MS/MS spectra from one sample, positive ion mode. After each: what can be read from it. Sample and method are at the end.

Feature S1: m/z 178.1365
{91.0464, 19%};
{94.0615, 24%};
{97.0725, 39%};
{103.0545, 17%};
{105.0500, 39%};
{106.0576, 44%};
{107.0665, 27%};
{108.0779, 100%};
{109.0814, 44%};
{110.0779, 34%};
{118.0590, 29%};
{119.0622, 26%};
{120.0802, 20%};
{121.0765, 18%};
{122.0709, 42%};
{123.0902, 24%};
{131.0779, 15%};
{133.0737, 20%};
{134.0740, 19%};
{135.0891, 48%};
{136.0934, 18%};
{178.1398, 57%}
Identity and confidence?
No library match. Formula: undetermined. Losses from the precursor: C3H9N to 119.0622. Retention 2.1 min.

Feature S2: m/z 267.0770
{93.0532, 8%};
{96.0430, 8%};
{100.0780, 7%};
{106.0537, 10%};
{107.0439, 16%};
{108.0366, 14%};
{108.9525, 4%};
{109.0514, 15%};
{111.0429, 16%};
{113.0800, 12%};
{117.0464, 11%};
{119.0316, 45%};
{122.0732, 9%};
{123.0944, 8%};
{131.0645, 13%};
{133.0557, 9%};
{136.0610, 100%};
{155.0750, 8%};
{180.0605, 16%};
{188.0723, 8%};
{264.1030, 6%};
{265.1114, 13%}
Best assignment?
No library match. Formula: undetermined. Small ions: 113.0800 C4H9N4+. Retention 2.3 min.

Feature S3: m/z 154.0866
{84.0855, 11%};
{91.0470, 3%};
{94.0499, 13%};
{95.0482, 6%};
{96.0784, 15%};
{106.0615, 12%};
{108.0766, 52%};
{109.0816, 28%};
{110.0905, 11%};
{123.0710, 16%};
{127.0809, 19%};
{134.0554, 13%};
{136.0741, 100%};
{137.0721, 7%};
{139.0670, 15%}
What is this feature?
Likely formula C8H11NO2 ([M+H]+, ion C8H12NO2+). Some main peaks are unassigned, so the spectrum may be mixed. Retention 2.7 min.

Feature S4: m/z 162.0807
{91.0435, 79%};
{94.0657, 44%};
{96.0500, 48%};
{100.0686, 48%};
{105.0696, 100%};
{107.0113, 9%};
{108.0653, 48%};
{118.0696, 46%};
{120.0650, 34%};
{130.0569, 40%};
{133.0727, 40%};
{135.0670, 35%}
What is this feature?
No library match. Formula: undetermined. Small ions: 94.0657 C6H8N+. Retention 2.9 min.

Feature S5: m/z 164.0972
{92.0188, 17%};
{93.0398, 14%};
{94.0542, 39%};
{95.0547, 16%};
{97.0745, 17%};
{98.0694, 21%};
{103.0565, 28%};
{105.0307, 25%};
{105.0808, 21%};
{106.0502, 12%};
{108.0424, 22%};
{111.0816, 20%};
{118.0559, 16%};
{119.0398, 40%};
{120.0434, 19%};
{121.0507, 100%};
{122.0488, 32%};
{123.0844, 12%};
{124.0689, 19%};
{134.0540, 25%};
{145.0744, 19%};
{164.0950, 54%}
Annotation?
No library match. Formula: undetermined. Losses from the precursor: C3H6 to 122.0488, C2H7N to 119.0398, C2H6O to 118.0559. Retention 3.1 min.

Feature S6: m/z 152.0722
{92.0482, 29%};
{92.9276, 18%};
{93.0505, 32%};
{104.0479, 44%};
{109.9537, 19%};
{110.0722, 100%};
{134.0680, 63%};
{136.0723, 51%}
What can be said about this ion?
Composition C8H10NO2+; not identified further. A better scan would help confirm this. Some main peaks are unassigned, so the spectrum may be mixed. Retention 3.1 min.

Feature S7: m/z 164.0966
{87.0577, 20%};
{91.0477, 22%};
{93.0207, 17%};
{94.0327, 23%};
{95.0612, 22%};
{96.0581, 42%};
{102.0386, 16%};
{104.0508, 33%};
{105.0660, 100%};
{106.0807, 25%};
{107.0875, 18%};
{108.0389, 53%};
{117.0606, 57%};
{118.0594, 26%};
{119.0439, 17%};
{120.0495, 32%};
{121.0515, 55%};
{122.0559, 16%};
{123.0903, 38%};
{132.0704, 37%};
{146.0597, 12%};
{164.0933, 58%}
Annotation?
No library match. Formula: undetermined. Losses from the precursor: CH4O to 132.0704. Small ions: 95.0612 C5H7N2+. Retention 3.1 min.

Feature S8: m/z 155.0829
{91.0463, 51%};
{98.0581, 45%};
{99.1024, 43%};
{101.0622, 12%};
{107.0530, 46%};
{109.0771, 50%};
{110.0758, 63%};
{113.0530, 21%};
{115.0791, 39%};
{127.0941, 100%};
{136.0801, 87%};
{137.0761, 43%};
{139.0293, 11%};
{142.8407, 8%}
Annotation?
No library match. Formula: undetermined. Losses from the precursor: CH2O2 to 109.0771. Small ions: 109.0771 C6H9N2+. Retention 3.1 min.

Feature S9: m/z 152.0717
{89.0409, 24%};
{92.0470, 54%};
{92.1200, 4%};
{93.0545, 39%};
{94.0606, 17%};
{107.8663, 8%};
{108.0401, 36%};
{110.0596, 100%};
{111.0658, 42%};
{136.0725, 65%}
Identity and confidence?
Likely formula C8H9NO2 ([M+H]+, ion C8H10NO2+). Some main peaks are unassigned, so the spectrum may be mixed. Retention 3.2 min.

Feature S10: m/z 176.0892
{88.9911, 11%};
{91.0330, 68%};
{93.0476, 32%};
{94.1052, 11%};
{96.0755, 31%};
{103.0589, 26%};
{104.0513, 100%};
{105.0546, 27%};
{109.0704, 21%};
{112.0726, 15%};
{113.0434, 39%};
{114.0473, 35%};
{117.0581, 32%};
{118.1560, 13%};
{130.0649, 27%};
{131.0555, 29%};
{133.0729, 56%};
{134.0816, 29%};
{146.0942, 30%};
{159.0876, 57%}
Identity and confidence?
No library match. Formula: undetermined. Losses from the precursor: CH2O2 + H2O to 112.0726. Retention 3.6 min.

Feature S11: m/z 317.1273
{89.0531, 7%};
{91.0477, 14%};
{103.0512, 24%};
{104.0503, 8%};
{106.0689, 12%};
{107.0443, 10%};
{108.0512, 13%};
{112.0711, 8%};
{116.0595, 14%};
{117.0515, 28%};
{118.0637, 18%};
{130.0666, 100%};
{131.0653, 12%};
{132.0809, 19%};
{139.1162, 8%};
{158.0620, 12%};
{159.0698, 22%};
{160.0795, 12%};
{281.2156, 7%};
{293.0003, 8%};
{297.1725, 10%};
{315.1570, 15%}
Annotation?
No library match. Candidate ion formulas, none certain: C12H21N4O4S+, score 0.28. Retention 4.1 min.

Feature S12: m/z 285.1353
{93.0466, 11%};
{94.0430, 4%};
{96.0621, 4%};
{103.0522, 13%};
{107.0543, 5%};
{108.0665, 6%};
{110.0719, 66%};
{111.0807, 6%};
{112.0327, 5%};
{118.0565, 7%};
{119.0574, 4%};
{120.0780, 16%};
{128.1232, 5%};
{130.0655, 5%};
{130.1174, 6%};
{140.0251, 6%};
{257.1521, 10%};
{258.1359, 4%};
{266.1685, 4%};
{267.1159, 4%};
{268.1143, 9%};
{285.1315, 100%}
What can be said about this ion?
Ion formula probably C15H17N4O2+. A better scan would help confirm this. Retention 4.2 min.
Structure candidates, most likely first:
- Phe-his, NC(Cc1ccccc1)C(=O)NC(Cc1cnc[nH]1)C(=O)O as [M+H-H2O]+, p=24%
- CYCLO(-HIS-PHE), O=C1NC(Cc2cnc[nH]2)C(=O)NC1Cc1ccccc1 as [M+H]+, p=23%
- not listed, p=53%
Peaks:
- 285.1315 C15H17N4O2+ (precursor)
- 130.0655 C9H8N+
- 111.0807 C7H11O+
- 103.0522 C8H7+

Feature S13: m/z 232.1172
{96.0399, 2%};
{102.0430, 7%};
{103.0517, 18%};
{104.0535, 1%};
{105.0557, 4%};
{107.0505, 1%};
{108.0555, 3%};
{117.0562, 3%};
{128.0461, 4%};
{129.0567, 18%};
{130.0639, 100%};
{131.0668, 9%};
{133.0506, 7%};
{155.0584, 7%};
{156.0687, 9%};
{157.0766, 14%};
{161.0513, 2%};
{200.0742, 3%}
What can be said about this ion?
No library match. Candidate ion formulas, none certain: C10H18NO5+, score 0.30; C14H18NS+, score 0.11. Retention 4.2 min.

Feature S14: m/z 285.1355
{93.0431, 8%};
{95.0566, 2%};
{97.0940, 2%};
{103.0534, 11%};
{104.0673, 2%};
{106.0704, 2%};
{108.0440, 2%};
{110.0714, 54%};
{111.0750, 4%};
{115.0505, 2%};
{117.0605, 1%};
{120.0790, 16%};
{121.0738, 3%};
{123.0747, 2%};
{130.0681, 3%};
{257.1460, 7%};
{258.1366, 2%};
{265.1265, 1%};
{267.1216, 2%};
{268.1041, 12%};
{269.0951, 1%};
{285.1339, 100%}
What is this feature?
Ion formula probably C15H17N4O2+. Retention 4.3 min.
Structure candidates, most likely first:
- Phe-his, NC(Cc1ccccc1)C(=O)NC(Cc1cnc[nH]1)C(=O)O as [M+H-H2O]+, p=30%
- CYCLO(-HIS-PHE), O=C1NC(Cc2cnc[nH]2)C(=O)NC1Cc1ccccc1 as [M+H]+, p=30%
- not listed, p=40%
Peaks:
- 285.1339 C15H17N4O2+ (precursor)
- 268.1041 C15H14N3O2+
- 121.0738 C7H9N2+
- 120.0790 C8H10N+
- 110.0714 C5H8N3+
- 103.0534 C8H7+
- 93.0431 C5H5N2+

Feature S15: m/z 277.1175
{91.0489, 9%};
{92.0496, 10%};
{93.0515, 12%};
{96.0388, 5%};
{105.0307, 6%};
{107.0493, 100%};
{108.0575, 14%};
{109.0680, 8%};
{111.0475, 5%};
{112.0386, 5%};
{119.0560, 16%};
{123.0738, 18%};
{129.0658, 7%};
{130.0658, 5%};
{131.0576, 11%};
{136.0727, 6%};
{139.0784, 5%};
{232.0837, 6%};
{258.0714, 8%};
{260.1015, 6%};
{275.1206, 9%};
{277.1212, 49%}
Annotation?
Ion formula probably C14H17N2O4+. A better scan would help confirm this. Retention 4.3 min.
Structure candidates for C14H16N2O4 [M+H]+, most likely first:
- cyclo(3-Hydroxy-Pro-Tyr), O=C1NC(Cc2ccc(O)cc2)C(=O)N2CC(O)CC12, p=22%
- not listed, p=78%
Peaks:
- 130.0658 C9H8N+
- 129.0658 C5H9N2O2+
- 112.0386 C5H6NO2+
- 107.0493 C7H7O+
- 105.0307 C2H5N2O3+
- 92.0496 C6H6N+
- 91.0489 C2H7N2O2+

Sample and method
Source: Bacillus tequilensis
Acquired on: micrOTOF-Q II
Preparation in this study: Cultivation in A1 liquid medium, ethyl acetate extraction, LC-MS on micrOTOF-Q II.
Sample metadata: method: micrOTOF-Q II; extract: ethyl acetate; strain: BRB-191; material: bacterial culture extract; medium: A1 liquid medium
Data set: Marine Bacteria from Sao / Brazil
